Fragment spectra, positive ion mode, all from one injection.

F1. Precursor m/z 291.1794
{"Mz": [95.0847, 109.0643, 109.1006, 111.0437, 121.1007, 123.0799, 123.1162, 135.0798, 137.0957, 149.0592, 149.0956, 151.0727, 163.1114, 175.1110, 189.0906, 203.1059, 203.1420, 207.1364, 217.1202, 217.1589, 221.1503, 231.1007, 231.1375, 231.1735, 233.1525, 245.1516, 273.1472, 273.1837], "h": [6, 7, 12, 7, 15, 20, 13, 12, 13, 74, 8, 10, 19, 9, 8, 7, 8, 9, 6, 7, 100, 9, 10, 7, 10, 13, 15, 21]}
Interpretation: Low-mass fragments fit 137.0957 C9H13O+, 123.1162 C9H15+, 109.1006 C8H13+, 95.0847 C7H11+. tR 6.3 min.

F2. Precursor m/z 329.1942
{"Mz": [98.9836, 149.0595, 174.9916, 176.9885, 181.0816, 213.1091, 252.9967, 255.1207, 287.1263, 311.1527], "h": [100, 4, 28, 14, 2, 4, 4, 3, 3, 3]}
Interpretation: Best ion formula, uncertain: C17H29O6+. Another ion of the same compound would help confirm this. Some main peaks are unassigned, so the spectrum may be mixed. tR 6.6 min.

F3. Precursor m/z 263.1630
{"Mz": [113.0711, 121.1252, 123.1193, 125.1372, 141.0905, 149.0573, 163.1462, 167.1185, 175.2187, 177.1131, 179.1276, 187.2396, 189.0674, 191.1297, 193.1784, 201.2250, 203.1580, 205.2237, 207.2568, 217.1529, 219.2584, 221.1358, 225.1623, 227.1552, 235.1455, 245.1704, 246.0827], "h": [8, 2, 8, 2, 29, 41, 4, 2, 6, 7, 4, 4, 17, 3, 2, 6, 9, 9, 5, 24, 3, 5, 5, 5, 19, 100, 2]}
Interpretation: The ion is C16H23O3+. This scan alone may not settle the call. Some main peaks are unassigned, so the spectrum may be mixed. tR 6.9 min.

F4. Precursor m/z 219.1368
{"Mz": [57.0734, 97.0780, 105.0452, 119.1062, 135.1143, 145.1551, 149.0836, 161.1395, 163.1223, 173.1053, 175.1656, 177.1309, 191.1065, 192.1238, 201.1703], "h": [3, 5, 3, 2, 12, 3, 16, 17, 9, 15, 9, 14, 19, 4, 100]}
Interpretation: The ion is C14H19O2+. This scan alone may not settle the call. Some main peaks are unassigned, so the spectrum may be mixed. tR 6.6 min.

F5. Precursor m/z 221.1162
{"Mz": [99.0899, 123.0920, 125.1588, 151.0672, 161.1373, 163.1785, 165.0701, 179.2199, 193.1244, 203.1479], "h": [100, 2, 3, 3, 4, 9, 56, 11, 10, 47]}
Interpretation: The ion is C13H17O3+. This scan alone may not settle the call. Some main peaks are unassigned, so the spectrum may be mixed. tR 6.1 min.

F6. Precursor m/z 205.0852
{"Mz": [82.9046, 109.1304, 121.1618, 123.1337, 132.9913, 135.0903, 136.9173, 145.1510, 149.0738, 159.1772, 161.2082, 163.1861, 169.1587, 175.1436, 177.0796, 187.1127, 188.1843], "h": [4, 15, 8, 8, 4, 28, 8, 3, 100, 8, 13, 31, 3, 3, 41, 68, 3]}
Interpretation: Best ion formula, uncertain: C12H13O3+. This scan alone may not settle the call. Some main peaks are unassigned, so the spectrum may be mixed. tR 6.9 min.

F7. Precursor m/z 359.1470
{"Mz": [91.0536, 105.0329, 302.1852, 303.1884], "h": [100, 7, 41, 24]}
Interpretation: The ion is C20H23O6+. This scan alone may not settle the call. tR 6.2 min.
Peak formulas, by exact mass: 91.0536 = C7H7+; 105.0329 = C7H5O+

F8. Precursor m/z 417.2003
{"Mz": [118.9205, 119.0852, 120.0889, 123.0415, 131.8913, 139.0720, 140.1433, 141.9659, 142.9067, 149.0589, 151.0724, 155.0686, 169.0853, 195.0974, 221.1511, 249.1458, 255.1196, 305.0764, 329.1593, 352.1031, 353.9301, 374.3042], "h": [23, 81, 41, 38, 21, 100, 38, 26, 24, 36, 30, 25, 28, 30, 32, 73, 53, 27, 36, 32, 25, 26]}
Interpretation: Low-mass fragments fit 140.1433 C9H18N+, 119.0852 C9H11+. tR 6.1 min.

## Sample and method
Species: Homo sapiens
Acquired on: LTQ Orbitrap Velos
Method: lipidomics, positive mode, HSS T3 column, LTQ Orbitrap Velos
Treatment: mock infection
Extract: MPLEx chloroform phase (lipids)
Time: 0 h
Material: primary human microvascular endothelial cells
Study: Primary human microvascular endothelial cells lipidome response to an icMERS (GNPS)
Tags: omics, lipidomics, MERS-CoV
Repository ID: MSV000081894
